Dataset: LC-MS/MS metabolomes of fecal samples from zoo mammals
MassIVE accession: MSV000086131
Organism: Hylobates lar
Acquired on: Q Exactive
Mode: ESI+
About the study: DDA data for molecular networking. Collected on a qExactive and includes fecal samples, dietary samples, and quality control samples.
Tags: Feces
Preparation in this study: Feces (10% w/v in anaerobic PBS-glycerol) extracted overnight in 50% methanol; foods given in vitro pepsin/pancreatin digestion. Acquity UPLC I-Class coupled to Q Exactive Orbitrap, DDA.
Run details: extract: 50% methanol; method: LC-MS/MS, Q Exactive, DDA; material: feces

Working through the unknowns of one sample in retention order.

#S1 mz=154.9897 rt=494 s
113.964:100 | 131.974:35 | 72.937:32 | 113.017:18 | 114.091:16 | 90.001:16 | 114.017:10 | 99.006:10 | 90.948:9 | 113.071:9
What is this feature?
Likely iron adduct ion: FeC4H7N2O+. (p = 0.91)

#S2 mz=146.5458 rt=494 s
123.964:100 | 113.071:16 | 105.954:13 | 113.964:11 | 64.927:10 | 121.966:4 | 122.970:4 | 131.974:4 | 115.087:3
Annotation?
Likely inorganic or metal-containing ion. (p = 0.80)

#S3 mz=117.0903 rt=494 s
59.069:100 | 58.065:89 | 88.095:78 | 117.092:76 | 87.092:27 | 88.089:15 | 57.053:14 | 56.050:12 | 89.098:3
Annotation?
Small ions: 87.092 C4H11N2+, 58.065 C3H8N+, 56.050 C3H6N+. No confident formula. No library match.

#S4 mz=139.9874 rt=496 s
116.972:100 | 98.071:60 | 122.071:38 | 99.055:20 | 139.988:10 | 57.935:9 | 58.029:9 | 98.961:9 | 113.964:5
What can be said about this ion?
Likely inorganic or metal-containing ion. A better scan would help confirm this. (p = 0.78)

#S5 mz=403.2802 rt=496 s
403.282:100 <C23H40NaO4+ (precursor)> | 283.262:38 <C18H35O2+> | 200.950:5 | 193.789:5 | 95.120:5
Annotation?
Likely formula C23H40O4 ([M+Na]+, ion C23H40NaO4+). Another ion of the same compound would help confirm this. (p = 0.77)

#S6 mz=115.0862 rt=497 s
115.087:100 <C5H11N2O+ (precursor)> | 58.065:23 <C3H8N+ (C2H3NO lost)> | 87.092:14 <C4H11N2+ (CO lost)> | 56.050:3 <C3H6N+ (C2H5NO lost)>
Identity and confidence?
[M+H]+ of C5H10N2O; best candidate, uncertain: 1,3-Dimethyl-2-imidazolidinone, CN1CCN(C)C1=O. (p = 0.68).
Structure candidates for C5H10N2O [M+H]+, most likely first: 1,3-Dimethyl-2-imidazolidinone, CN1CCN(C)C1=O (0.68); 1-methylpiperazin-2-one, CN1CCNCC1=O (0.07); not listed (0.25)

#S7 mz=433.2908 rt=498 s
433.291:100 <C24H42NaO5+ (precursor)> | 415.282:77 <C24H40NaO4+ (H2O lost)> | 383.256:25 | 401.265:8 <C23H38NaO4+ (CH4O lost)> | 351.980:7 | 246.069:6 | 376.862:6 | 311.944:6 | 180.807:5
Which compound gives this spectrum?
Ion formula probably C24H42NaO5+. (p = 0.80).
Structure candidates for C24H42O5 [M+Na]+, most likely first: CCCCCC(C)(O)C=CC1C(O)CC(O)C1CC=CCCCCCC(=O)OC (0.17); not listed (0.83)

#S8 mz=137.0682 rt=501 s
95.060:100 <C5H7N2+ (H3NaO lost)> | 96.055:83 | 96.068:66 | 109.076:51 | 68.050:43 <C4H6N+ (CH4NNaO lost)> | 137.071:38 | 110.071:32 | 69.045:12 <C3H5N2+ (C2H5NaO lost)> | 95.085:12 | 81.070:12
Identity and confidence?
[M+Na]+ of C5H10N2O; best candidate, uncertain: 1,3-Dimethyl-2-imidazolidinone, CN1CCN(C)C1=O. Another ion of the same compound would help confirm this. (p = 0.63)
